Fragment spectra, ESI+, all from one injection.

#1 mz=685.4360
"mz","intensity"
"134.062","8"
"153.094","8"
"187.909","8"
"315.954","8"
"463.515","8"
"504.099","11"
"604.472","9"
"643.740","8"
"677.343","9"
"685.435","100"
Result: The ion is C42H63NaO4P+. Another ion of the same compound would help confirm this. Observed at 7.6 min.

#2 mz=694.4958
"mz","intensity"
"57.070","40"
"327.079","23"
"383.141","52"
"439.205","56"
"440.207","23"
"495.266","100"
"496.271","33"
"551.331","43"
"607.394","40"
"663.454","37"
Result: Precursor loses CH5N to 663.454. By mass alone: 57.070 C4H9+. Ranked ion formulas (unconfirmed): C43H69NO4P+ (69% of fragment height). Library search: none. Observed at 7.6 min.

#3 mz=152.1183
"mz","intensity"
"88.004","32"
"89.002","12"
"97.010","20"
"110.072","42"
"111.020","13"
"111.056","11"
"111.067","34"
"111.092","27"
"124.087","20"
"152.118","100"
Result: Best ion formula, uncertain: C8H14N3+. Observed at 7.5 min.

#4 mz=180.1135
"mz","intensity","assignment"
"97.076","12","C5H9N2+ loss of C4H5NO"
"116.972","34",""
"121.076","15","C7H9N2+ loss of C2H5NO"
"138.103","42","C7H12N3+ loss of C2H2O"
"139.087","15","C7H11N2O+ loss of C2H3N"
"139.098","27",""
"139.989","14",""
"162.103","11","C9H12N3+ loss of H2O"
"164.082","26","C8H10N3O+ loss of CH4"
"180.114","100","precursor"
Result: The ion is C9H14N3O+. This scan alone may not settle the call. Confidence 0.97. Observed at 7.4 min.

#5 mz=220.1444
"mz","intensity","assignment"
"161.107","12","C10H13N2+ loss of C2H5NO"
"162.091","13","C10H12NO+ loss of C2H6N2"
"162.103","38","C9H12N3+ loss of C3H6O"
"178.098","30","C9H12N3O+ loss of C3H6"
"178.134","26","C10H16N3+ loss of C2H2O"
"179.093","29",""
"179.118","13","C10H15N2O+ loss of C2H3N"
"179.130","14",""
"204.114","13","C11H14N3O+ loss of CH4"
"220.145","100","precursor"
Result: Best ion formula, uncertain: C12H18N3O+. This scan alone may not settle the call. Confidence 0.77. Observed at 7.3 min.

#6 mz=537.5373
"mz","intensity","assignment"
"281.295","32","C18H37N2+"
"282.279","100","C18H36NO+"
"283.283","19",""
"299.306","22","C18H39N2O+"
"300.309","5",""
"537.538","4","precursor"
Result: [M+H]+ of C34H68N2O2; a weak lead is N-[2-(hexadecanoylamino)ethyl]hexadecanamide, CCCCCCCCCCCCCCCC(=O)NCCNC(=O)CCCCCCCCCCCCCCC or something close to it. Class: Fatty Acyls. Confidence 0.68. Observed at 7.4 min.
Possible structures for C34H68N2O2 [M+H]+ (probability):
N-[2-(hexadecanoylamino)ethyl]hexadecanamide, CCCCCCCCCCCCCCCC(=O)NCCNC(=O)CCCCCCCCCCCCCCC: 0.68
not listed: 0.32

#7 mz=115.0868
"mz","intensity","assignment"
"56.050","28","C3H6N+ loss of C2H5NO"
"57.034","6","C3H5O+ loss of C2H6N2"
"59.061","69","C2H7N2+ loss of C3H4O"
"70.066","11","C4H8N+ loss of CH3NO"
"72.081","10","C4H10N+ loss of HNCO"
"73.076","100","C3H9N2+ loss of C2H2O"
"74.060","14","C3H8NO+ loss of C2H3N"
"74.097","8",""
"98.097","8",""
"115.087","13","precursor"
Result: Likely formula C5H10N2O ([M+H]+, ion C5H11N2O+). Confidence 0.89. Observed at 7.4 min.
Possible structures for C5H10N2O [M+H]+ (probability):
N-(1-aminopropylidene)acetamide, CCC(N)=NC(C)=O: 0.12
N-ethanimidoyl-N-methylacetamide, CC(=N)N(C)C(C)=O: 0.05
not listed: 0.83

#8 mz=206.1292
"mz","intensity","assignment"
"58.066","31","C3H8N+ loss of C8H8N2O"
"116.053","19",""
"124.087","34","C6H10N3+ loss of C5H6O"
"148.087","26","C8H10N3+ loss of C3H6O"
"164.119","28","C9H14N3+ loss of C2H2O"
"165.114","100",""
"166.098","33","C8H12N3O+ loss of C3H4"
"189.092","18",""
"190.098","31","C10H12N3O+ loss of CH4"
"206.129","81","precursor"
Result: Best ion formula, uncertain: C11H16N3O+. Confidence 0.77. Observed at 7.4 min.

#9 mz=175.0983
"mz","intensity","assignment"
"90.977","6",""
"107.967","26",""
"134.072","15","C7H8N3+ loss of C2H3N"
"135.003","7",""
"135.092","8","C8H11N2+ loss of CN2"
"136.100","7",""
"148.087","21","C8H10N3+ loss of HCN"
"158.071","24","C9H8N3+ loss of NH3"
"159.092","7",""
"175.098","100","precursor"
Result: Best ion formula, uncertain: C9H11N4+. Confidence 0.70. Observed at 7.4 min.

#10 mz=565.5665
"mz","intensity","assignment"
"281.295","30","C18H37N2+"
"282.279","100","C18H36NO+"
"283.283","18",""
"299.306","22","C18H39N2O+"
"309.327","26","C20H41N2+"
"310.311","93","C20H40NO+"
"311.314","20",""
"327.337","19","C20H43N2O+"
"328.340","5",""
"565.566","4","precursor"
Result: [M+H]+ of C36H72N2O2; probably N-[2-(hexadecanoylamino)ethyl]octadecanamide, CCCCCCCCCCCCCCCCCC(=O)NCCNC(=O)CCCCCCCCCCCCCCC or a near isomer. Class: Fatty Acyls. Confidence 0.73. Observed at 7.5 min.
Possible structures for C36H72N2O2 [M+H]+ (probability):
N-[2-(hexadecanoylamino)ethyl]octadecanamide, CCCCCCCCCCCCCCCCCC(=O)NCCNC(=O)CCCCCCCCCCCCCCC: 0.73
not listed: 0.27

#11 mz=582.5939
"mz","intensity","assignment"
"281.295","36","C18H37N2+"
"282.279","100","C18H36NO+"
"283.283","19",""
"299.306","26","C18H39N2O+"
"300.310","6",""
"537.538","11","C34H69N2O2+ loss of C2H7N"
"538.540","4",""
Result: [M+NH4]+ of C36H72N2O2; probably N-[2-(hexadecanoylamino)ethyl]octadecanamide, CCCCCCCCCCCCCCCCCC(=O)NCCNC(=O)CCCCCCCCCCCCCCC or a near isomer. Confidence 0.72. Observed at 7.4 min.
Possible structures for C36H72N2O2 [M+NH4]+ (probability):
N-[2-(hexadecanoylamino)ethyl]octadecanamide, CCCCCCCCCCCCCCCCCC(=O)NCCNC(=O)CCCCCCCCCCCCCCC: 0.72
not listed: 0.28

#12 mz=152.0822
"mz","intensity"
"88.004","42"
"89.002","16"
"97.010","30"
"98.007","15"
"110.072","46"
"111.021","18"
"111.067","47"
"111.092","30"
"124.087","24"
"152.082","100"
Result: Likely formula C7H9N3O ([M+H]+, ion C7H10N3O+). Observed at 7.4 min.

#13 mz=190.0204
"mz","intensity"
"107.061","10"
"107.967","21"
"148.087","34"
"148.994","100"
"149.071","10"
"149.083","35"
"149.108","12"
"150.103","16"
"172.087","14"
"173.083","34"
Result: No confident formula. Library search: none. Observed at 7.5 min.

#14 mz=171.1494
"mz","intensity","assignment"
"59.061","29","C2H7N2+ loss of C7H12O"
"72.045","52","C3H6NO+ loss of C6H13N"
"83.086","14","C6H11+ loss of C3H8N2O"
"85.076","10","C4H9N2+ loss of C5H10O"
"89.071","83","C3H9N2O+ loss of C6H10"
"101.071","17","C4H9N2O+ loss of C5H10"
"112.076","8","C6H10NO+ loss of C3H9N"
"113.071","11","C5H9N2O+ loss of C4H10"
"130.062","15",""
"171.149","100","precursor"
Result: Likely formula C9H18N2O ([M+H]+, ion C9H19N2O+). Confidence 0.88. Observed at 7.5 min.

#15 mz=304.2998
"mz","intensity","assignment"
"58.066","3","C3H8N+"
"64.978","3",""
"75.946","2",""
"80.050","24","C5H6N+"
"90.977","10",""
"91.054","6","C7H7+"
"170.030","4",""
"189.060","2",""
"258.060","3",""
"304.300","100","precursor"
Result: The ion is C21H38N+. Class: Pyridines and derivatives. This scan alone may not settle the call. Confidence 0.94. Observed at 7.6 min.

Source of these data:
Organism or sample type: Mus musculus
MS platform: Q Exactive
Material: blood plasma
Time: 10 weeks
Data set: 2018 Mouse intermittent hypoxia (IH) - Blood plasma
Keywords: intermittent hypoxia, Blood plasma
MassIVE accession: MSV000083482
